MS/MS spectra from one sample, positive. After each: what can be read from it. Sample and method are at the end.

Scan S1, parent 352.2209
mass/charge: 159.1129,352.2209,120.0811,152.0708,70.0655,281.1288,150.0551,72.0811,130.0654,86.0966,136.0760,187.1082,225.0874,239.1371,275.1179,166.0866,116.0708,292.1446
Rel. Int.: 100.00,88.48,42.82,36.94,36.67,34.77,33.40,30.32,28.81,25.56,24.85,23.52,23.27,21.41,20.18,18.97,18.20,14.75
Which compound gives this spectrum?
Ion C16H31N3NaO4+, likely [M+Na]+ of C16H31N3O4; structure open. Observed at 147 s.
Peaks:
70.0655 = C4H8N+
72.0811 = C4H10N+
86.0966 = C5H12N+
116.0708 = C5H10NO2+
120.0811 = C8H10N+
130.0654 = C9H8N+
136.0760 = C8H10NO+
150.0551 = C8H8NO2+
152.0708 = C8H10NO2+
159.1129 = C7H15N2O2+
166.0866 = C9H12NO2+
187.1082 = C8H15N2O3+
239.1371 = C10H20N2NaO3+
352.2209 = C16H31N3NaO4+ (precursor)

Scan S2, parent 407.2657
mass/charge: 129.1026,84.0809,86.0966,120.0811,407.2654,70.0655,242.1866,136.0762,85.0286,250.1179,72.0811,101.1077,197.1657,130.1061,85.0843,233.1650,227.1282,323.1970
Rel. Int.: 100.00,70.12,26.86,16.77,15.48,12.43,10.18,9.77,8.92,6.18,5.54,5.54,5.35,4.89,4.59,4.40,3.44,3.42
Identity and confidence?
Ion C21H35N4O4+, likely [M+H]+ of C21H34N4O4; structure open. Observed at 142 s.
Peaks:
70.0655 = C4H8N+
72.0811 = C4H10N+
84.0809 = C5H10N+
85.0286 = C4H5O2+
86.0966 = C5H12N+
101.1077 = C5H13N2+
120.0811 = C8H10N+
129.1026 = C6H13N2O+
136.0762 = C8H10NO+
197.1657 = C11H21N2O+
233.1650 = C14H21N2O+
242.1866 = C12H24N3O2+
407.2654 = C21H35N4O4+ (precursor)
Structure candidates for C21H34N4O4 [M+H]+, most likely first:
Lys-Leu-Phe, CC(C)CC(NC(=O)C(N)CCCCN)C(=O)NC(Cc1ccccc1)C(=O)O, p=17%
Lys-Ile-Phe, CCC(C)C(NC(=O)C(N)CCCCN)C(=O)NC(Cc1ccccc1)C(=O)O, p=12%
Leu-Lys-Phe, CC(C)CC(N)C(=O)NC(CCCCN)C(=O)NC(Cc1ccccc1)C(=O)O, p=5%
something else, p=66%

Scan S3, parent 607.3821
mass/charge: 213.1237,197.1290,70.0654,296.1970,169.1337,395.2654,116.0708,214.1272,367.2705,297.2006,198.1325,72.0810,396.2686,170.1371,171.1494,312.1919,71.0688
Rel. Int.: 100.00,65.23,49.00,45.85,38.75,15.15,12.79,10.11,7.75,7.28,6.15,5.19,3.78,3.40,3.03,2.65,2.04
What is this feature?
Tentatively CC(C)C(NC(=O)C1CCCN1)C(=O)NC(C(=O)NC(C(=O)N1CCCC1C(=O)N1CCCC1C(=O)O)C(C)C)C(C)C or a related isomer (C30H50N6O7, [M+H]+). Likely class: Polypeptides. Observed at 153 s.
Peaks:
70.0654 = C4H8N+
72.0810 = C4H10N+
116.0708 = C5H10NO2+
169.1337 = C9H17N2O+
197.1290 = C10H17N2O2+
213.1237 = C10H17N2O3+
296.1970 = C15H26N3O3+
395.2654 = C20H35N4O4+
Structure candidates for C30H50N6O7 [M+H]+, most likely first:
CC(C)C(NC(=O)C1CCCN1)C(=O)NC(C(=O)NC(C(=O)N1CCCC1C(=O)N1CCCC1C(=O)O)C(C)C)C(C)C, p=62%
something else, p=38%

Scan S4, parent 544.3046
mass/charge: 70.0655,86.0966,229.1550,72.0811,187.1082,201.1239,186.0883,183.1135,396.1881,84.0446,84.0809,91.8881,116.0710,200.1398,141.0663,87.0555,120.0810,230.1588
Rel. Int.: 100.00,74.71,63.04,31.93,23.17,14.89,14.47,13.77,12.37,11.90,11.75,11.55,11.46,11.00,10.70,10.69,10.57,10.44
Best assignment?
By mass alone: 141.0663 C6H9N2O2+, 120.0810 C8H10N+, 116.0710 C5H10NO2+, 87.0555 C3H7N2O+, 86.0966 C5H12N+, 84.0809 C5H10N+, 84.0446 C4H6NO+, 72.0811 C4H10N+, 70.0655 C4H8N+. Tentative formulas, best first: C26H46N3O7S+, score 0.08. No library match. Observed at 152 s.

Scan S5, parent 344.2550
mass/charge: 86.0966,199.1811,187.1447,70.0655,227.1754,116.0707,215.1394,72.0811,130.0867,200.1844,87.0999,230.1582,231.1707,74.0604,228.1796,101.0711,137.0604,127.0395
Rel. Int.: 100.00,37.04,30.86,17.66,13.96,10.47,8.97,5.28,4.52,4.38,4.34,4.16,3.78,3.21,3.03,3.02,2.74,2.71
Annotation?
Tentatively Leu-Ile-Val, CCC(C)C(NC(=O)C(N)CC(C)C)C(=O)NC(C(=O)O)C(C)C or a related isomer (C17H33N3O4, [M+H]+). Observed at 152 s.
Peaks:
70.0655 = C4H8N+
72.0811 = C4H10N+
86.0966 = C5H12N+
116.0707 = C5H10NO2+
130.0867 = C6H12NO2+
187.1447 = C9H19N2O2+
199.1811 = C11H23N2O+
215.1394 = C10H19N2O3+
227.1754 = C12H23N2O2+
Structure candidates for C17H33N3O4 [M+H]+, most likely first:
Leu-Leu-Val, CC(C)CC(N)C(=O)NC(CC(C)C)C(=O)NC(C(=O)O)C(C)C, p=5%
Ile-Leu-Val, CCC(C)C(N)C(=O)NC(CC(C)C)C(=O)NC(C(=O)O)C(C)C, p=3%
Leu-Ile-Val, CCC(C)C(NC(=O)C(N)CC(C)C)C(=O)NC(C(=O)O)C(C)C, p=3%
something else, p=89%

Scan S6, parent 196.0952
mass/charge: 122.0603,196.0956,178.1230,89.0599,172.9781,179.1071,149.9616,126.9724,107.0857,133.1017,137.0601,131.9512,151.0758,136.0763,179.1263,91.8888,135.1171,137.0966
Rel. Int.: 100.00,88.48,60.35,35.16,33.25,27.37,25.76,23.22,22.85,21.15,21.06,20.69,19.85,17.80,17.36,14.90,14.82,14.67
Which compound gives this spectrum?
By mass alone: 122.0603 C7H8NO+, 107.0857 C8H11+, 89.0599 C4H9O2+. No confident formula. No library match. Observed at 143 s.

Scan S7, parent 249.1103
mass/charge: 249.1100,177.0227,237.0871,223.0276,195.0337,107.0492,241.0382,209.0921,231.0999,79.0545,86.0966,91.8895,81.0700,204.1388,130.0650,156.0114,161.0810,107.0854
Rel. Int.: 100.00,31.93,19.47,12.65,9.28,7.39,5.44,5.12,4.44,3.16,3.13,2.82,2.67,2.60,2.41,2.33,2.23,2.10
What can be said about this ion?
Ion formula C12H18NaO4+; adduct and structure open. This scan alone may not settle the call. Observed at 150 s.

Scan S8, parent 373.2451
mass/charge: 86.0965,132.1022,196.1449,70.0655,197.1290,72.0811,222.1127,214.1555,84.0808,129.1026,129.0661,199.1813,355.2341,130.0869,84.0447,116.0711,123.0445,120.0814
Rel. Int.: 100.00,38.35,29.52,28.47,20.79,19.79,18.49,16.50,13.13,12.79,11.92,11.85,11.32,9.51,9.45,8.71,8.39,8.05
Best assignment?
Tentatively Gln-Leu-Ile, CCC(C)C(NC(=O)C(CC(C)C)NC(=O)C(N)CCC(N)=O)C(=O)O or a related isomer (C17H32N4O5, [M+H]+). Observed at 142 s.
Peaks:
70.0655 = C4H8N+
72.0811 = C4H10N+
84.0447 = C4H6NO+
84.0808 = C5H10N+
86.0965 = C5H12N+
116.0711 = C5H10NO2+
120.0814 = C8H10N+
123.0445 = C7H7O2+
129.0661 = C5H9N2O2+
129.1026 = C6H13N2O+
130.0869 = C6H12NO2+
132.1022 = C6H14NO2+
196.1449 = C10H18N3O+
197.1290 = C10H17N2O2+
199.1813 = C11H23N2O+
214.1555 = C10H20N3O2+
355.2341 = C17H31N4O4+
Structure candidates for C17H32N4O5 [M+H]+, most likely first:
Gln-Ile-Leu, CCC(C)C(NC(=O)C(N)CCC(N)=O)C(=O)NC(CC(C)C)C(=O)O, p=8%
Gln-Leu-Ile, CCC(C)C(NC(=O)C(CC(C)C)NC(=O)C(N)CCC(N)=O)C(=O)O, p=5%
Gln-Leu-Leu, CC(C)CC(NC(=O)C(CC(C)C)NC(=O)C(N)CCC(N)=O)C(=O)O, p=5%
something else, p=82%

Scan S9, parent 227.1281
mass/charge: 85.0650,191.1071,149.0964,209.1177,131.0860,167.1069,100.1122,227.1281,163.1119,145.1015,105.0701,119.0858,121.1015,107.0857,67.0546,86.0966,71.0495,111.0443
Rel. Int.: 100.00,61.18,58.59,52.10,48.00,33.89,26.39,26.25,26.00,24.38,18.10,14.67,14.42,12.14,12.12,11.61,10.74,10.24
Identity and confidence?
Neutral losses: H2O to 209.1177, 2 H2O to 191.1071, C2H4O2 to 167.1069, CH2O2 + H2O to 163.1119. By mass alone: 163.1119 C11H15O+, 149.0964 C10H13O+, 121.1015 C9H13+, 119.0858 C9H11+, 111.0443 C6H7O2+, 107.0857 C8H11+, 105.0701 C8H9+, 86.0966 C5H12N+, 85.0650 C5H9O+, 71.0495 C4H7O+, 67.0546 C5H7+. No confident formula. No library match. Observed at 151 s.

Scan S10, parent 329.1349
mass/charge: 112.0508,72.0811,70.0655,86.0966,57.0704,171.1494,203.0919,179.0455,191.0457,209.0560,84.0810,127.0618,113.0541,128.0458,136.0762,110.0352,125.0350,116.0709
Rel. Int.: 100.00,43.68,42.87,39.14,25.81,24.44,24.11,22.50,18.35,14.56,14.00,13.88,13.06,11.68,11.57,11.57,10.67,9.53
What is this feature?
Ion C14H21N2O7+, likely [M+H]+ of C14H20N2O7; structure open. This scan alone may not settle the call. Observed at 149 s.
Peaks:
57.0704 = C4H9+
70.0655 = C4H8N+
72.0811 = C4H10N+
84.0810 = C5H10N+
86.0966 = C5H12N+
116.0709 = C5H10NO2+
125.0350 = C5H5N2O2+
136.0762 = C8H10NO+
179.0455 = C8H7N2O3+
203.0919 = C9H15O5+
209.0560 = C9H9N2O4+

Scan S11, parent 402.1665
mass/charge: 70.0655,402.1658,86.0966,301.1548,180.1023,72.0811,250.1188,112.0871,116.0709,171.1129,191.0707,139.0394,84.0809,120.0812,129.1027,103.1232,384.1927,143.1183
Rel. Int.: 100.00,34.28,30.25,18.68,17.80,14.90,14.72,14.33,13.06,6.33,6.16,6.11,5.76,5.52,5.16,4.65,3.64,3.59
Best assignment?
Tentative composition C20H24N3O6+. This scan alone may not settle the call. Observed at 151 s.
Peaks:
70.0655 = C4H8N+
72.0811 = C4H10N+
84.0809 = C5H10N+
86.0966 = C5H12N+
103.1232 = C5H15N2+
112.0871 = C5H10N3+
116.0709 = C5H10NO2+
120.0812 = C8H10N+
129.1027 = C6H13N2O+
139.0394 = C7H7O3+
171.1129 = C8H15N2O2+
180.1023 = C10H14NO2+
191.0707 = C11H11O3+
250.1188 = C12H16N3O3+
301.1548 = C17H21N2O3+
402.1658 = C20H24N3O6+ (precursor)

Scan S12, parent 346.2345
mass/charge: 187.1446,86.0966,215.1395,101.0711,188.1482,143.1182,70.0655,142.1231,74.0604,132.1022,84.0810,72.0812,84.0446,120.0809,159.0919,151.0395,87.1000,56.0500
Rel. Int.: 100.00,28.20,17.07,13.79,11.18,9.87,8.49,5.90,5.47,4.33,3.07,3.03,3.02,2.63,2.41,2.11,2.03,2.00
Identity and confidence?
Tentatively Thr-Leu-Ile, CCC(C)C(NC(=O)C(CC(C)C)NC(=O)C(N)C(C)O)C(=O)O or a related isomer (C16H31N3O5, [M+H]+). Likely class: Polypeptides. Observed at 148 s.
Peaks:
70.0655 = C4H8N+
74.0604 = C3H8NO+
86.0966 = C5H12N+
101.0711 = C4H9N2O+
132.1022 = C6H14NO2+
142.1231 = C8H16NO+
143.1182 = C7H15N2O+
187.1446 = C9H19N2O2+
215.1395 = C10H19N2O3+
Structure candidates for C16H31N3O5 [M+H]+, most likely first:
Thr-Ile-Ile, CCC(C)C(NC(=O)C(NC(=O)C(N)C(C)O)C(C)CC)C(=O)O, p=13%
Thr-Ile-Leu, CCC(C)C(NC(=O)C(N)C(C)O)C(=O)NC(CC(C)C)C(=O)O, p=7%
Thr-Leu-Ile, CCC(C)C(NC(=O)C(CC(C)C)NC(=O)C(N)C(C)O)C(=O)O, p=5%
something else, p=75%

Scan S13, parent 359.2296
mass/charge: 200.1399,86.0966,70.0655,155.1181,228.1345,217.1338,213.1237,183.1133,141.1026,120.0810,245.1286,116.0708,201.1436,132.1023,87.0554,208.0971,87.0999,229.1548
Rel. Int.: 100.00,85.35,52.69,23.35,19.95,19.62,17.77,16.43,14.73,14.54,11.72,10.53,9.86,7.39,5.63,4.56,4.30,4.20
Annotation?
Tentatively Asn-Leu-Ile, CCC(C)C(NC(=O)C(CC(C)C)NC(=O)C(N)CC(N)=O)C(=O)O or a related isomer (C16H30N4O5, [M+H]+). Likely class: Polypeptides. Observed at 149 s.
Peaks:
70.0655 = C4H8N+
86.0966 = C5H12N+
87.0554 = C3H7N2O+
116.0708 = C5H10NO2+
120.0810 = C8H10N+
132.1023 = C6H14NO2+
141.1026 = C7H13N2O+
155.1181 = C8H15N2O+
183.1133 = C9H15N2O2+
200.1399 = C9H18N3O2+
213.1237 = C10H17N2O3+
217.1338 = C13H17N2O+
228.1345 = C10H18N3O3+
229.1548 = C11H21N2O3+
245.1286 = C14H17N2O2+

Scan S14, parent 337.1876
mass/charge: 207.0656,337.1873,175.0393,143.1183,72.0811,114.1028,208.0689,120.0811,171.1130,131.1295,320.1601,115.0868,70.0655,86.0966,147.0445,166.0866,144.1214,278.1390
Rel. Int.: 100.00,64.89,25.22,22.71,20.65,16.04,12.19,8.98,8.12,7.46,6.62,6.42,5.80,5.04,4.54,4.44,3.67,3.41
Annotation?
Likely Sinapoylagmatine, COc1cc(C=CC(=O)NCCCCN=C(N)N)cc(OC)c1O or a close isomer (C16H24N4O4, [M+H]+). Likely class: Cinnamic acids and derivatives. Observed at 146 s.
Peaks:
70.0655 = C4H8N+
72.0811 = C4H10N+
86.0966 = C5H12N+
114.1028 = C5H12N3+
115.0868 = C5H11N2O+
120.0811 = C8H10N+
131.1295 = C5H15N4+
143.1183 = C7H15N2O+
147.0445 = C9H7O2+
166.0866 = C9H12NO2+
171.1130 = C8H15N2O2+
175.0393 = C10H7O3+
207.0656 = C11H11O4+
320.1601 = C16H22N3O4+
337.1873 = C16H25N4O4+ (precursor)
Structure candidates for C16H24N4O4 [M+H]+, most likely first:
Sinapoylagmatine, COc1cc(C=CC(=O)NCCCCN=C(N)N)cc(OC)c1O, p=33%
something else, p=67%

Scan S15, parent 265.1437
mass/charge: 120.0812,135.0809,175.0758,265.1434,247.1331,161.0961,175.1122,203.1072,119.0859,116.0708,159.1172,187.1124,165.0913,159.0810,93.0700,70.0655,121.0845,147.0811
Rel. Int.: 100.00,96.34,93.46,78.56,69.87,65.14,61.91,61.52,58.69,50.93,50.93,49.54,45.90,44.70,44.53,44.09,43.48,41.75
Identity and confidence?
Neutral losses: H2O to 247.1331, C6H10O4 to 119.0859. By mass alone: 159.1172 C12H15+, 135.0809 C9H11O+, 120.0812 C8H10N+, 119.0859 C9H11+, 116.0708 C5H10NO2+, 93.0700 C7H9+, 70.0655 C4H8N+. No confident formula. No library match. Observed at 144 s.

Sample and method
Species: Homo sapiens
Acquired on: Q Exactive
Preparation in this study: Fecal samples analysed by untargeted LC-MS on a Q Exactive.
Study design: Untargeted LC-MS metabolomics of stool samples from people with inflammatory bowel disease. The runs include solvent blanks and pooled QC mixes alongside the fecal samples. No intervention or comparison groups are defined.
Clinical group: inflammatory bowel disease
Material: feces
Study: IBD Stool Samples Metabolomics
Repository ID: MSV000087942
